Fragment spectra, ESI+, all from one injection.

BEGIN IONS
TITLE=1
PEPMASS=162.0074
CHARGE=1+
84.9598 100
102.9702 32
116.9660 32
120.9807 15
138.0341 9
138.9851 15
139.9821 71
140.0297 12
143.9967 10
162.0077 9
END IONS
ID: Reads as inorganic or metal-containing ion. Confidence 0.80. It comes off at 205 s.

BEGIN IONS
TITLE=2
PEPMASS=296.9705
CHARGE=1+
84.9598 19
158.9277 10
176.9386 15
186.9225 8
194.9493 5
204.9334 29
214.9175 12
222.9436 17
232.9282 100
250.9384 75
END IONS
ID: Reads as inorganic or metal-containing ion. Confidence 0.80. It comes off at 206 s.

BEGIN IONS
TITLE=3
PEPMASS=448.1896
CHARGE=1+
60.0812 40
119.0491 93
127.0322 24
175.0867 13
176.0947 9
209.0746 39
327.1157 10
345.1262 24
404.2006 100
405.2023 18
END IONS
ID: Losses from the precursor: CO2 to 404.2006. Candidate ion formulas, none certain: C22H30N3O5S+ (score 0.65, explains 90%). If right, neutral C22H29N3O5S, [M+H]+. Under C22H30N3O5S+: fragment formulas: 404.2006 C21H30N3O3S+, 345.1262 C18H21N2O3S+, 327.1157 C18H19N2O2S+, 209.0746 C10H13N2OS+, 175.0867 C10H11N2O+, 127.0322 C5H7N2S+, 119.0491 C8H7O+, 60.0812 C3H10N+. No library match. It comes off at 201 s.

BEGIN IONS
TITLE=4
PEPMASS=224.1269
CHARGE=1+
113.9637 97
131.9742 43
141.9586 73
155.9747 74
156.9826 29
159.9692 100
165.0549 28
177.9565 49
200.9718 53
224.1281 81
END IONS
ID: Formula: undetermined. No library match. It comes off at 203 s.

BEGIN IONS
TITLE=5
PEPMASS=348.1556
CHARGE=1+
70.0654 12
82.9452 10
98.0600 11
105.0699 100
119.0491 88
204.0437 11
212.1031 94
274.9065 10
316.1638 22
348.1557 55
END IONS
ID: Candidate ion formulas, none certain: C17H22N3O5+ (score 0.80, explains 68%). If right, neutral C17H21N3O5, [M+H]+. Under C17H22N3O5+: fragment formulas: 212.1031 C9H14N3O3+, 119.0491 C8H7O+, 105.0699 C8H9+, 98.0600 C5H8NO+, 70.0654 C4H8N+. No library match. It comes off at 210 s.

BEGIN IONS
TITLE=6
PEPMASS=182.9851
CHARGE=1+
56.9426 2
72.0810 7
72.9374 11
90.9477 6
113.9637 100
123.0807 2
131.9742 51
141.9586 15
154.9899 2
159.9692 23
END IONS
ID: Reads as inorganic or metal-containing ion. Confidence 0.80. It comes off at 210 s.

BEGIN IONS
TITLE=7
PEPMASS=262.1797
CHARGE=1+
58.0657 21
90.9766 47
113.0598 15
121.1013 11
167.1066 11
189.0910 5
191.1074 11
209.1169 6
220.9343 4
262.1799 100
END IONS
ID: Composition C16H24NO2+; not identified further. This scan alone may not settle the call. Confidence 0.95. It comes off at 204 s.
Chance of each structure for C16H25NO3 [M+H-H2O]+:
Axomadol, COc1cccc(C2(O)CC(O)CCC2CN(C)C)c1: 0.25
not listed: 0.75
Peaks:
58.0657: C3H8N+
113.0598: C6H9O2+ (C10H15N lost)
121.1013: C9H13+ (C7H11NO2 lost)
167.1066: C10H15O2+ (C6H9N lost)
189.0910: C12H13O2+ (C4H11N lost)
191.1074: C12H15O2+ (C4H9N lost)
262.1799: C16H24NO2+ precursor

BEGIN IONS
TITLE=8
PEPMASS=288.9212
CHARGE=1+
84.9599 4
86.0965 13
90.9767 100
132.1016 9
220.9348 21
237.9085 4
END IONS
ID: Reads as inorganic or metal-containing ion. Confidence 0.80. It comes off at 207 s.

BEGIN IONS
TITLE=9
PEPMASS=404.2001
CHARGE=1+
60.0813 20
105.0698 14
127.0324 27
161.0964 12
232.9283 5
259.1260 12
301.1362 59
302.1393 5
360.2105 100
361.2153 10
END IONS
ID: Losses from the precursor: CO2 to 360.2105. Candidate ion formulas, none certain: C21H30N3O3S+ (score 0.60, explains 80%). If right, neutral C21H29N3O3S, [M+H]+. Under C21H30N3O3S+: main product ions: 360.2105 C20H30N3OS+, 301.1362 C17H21N2OS+, 259.1260 C15H19N2S+, 161.0964 C11H13O+, 127.0324 C5H7N2S+, 105.0698 C8H9+, 60.0813 C3H10N+. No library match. It comes off at 205 s.

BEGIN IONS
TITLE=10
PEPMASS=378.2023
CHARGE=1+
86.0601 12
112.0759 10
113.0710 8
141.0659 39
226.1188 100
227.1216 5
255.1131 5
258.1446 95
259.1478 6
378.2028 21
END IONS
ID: Candidate ion formulas, none certain: C19H28N3O5+ (score 0.54, explains 82%). If right, neutral C19H27N3O5, [M+H]+. Under C19H28N3O5+: fragments: 258.1446 C11H20N3O4+, 226.1188 C10H16N3O3+, 141.0659 C6H9N2O2+, 113.0710 C5H9N2O+, 112.0759 C6H10NO+, 86.0601 C4H8NO+. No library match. It comes off at 210 s.

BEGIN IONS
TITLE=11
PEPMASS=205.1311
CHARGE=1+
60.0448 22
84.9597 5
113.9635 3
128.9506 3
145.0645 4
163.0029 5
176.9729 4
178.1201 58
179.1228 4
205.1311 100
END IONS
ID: Composition C10H18N2NaO+; not identified further. This scan alone may not settle the call. Confidence 0.93. It comes off at 202 s.
Peaks:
60.0448: C2H6NO+ (C8H12NNa lost)
178.1201: C9H17NNaO+ (HCN lost)
205.1311: C10H18N2NaO+ precursor

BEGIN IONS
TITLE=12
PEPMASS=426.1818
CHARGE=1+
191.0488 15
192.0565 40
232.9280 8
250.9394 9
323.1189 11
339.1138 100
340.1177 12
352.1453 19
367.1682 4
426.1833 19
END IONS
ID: Candidate ion formulas, none certain: C26H24N3O3+ (score 0.15, explains 66%). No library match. It comes off at 204 s.

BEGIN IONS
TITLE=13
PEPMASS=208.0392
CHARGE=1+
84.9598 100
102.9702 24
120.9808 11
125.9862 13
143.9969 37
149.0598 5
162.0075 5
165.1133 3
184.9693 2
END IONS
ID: Reads as calcium adduct ion (CaC7H10N3O2+). Confidence 0.80. It comes off at 202 s.

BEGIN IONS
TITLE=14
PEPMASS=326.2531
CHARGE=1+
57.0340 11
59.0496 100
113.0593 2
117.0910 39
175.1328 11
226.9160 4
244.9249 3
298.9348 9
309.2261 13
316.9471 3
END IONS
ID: [M+NH4]+ of C15H32O6, probably PPG (5), CC(O)COC(C)COC(C)COC(C)COC(C)CO. Likely class: Organooxygen compounds. Confidence 0.70. It comes off at 205 s.
Chance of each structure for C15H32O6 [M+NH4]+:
PPG (5), CC(O)COC(C)COC(C)COC(C)COC(C)CO: 0.70
OCCCOCCCOCCCOCCCOCCCO: 0.09
CC(O)COCC(C)OC(C)COCC(C)OC(C)CO: 0.03
not listed: 0.18
Peaks:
57.0340: C3H5O+
59.0496: C3H7O+
117.0910: C6H13O2+
175.1328: C9H19O3+ (C6H17NO3 lost)

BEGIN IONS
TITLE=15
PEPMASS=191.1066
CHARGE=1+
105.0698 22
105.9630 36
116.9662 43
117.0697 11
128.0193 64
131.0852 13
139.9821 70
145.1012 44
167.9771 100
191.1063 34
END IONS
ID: Composition C12H15O2+; not identified further. This scan alone may not settle the call. Some main peaks are unassigned, so the spectrum may be mixed. It comes off at 209 s.
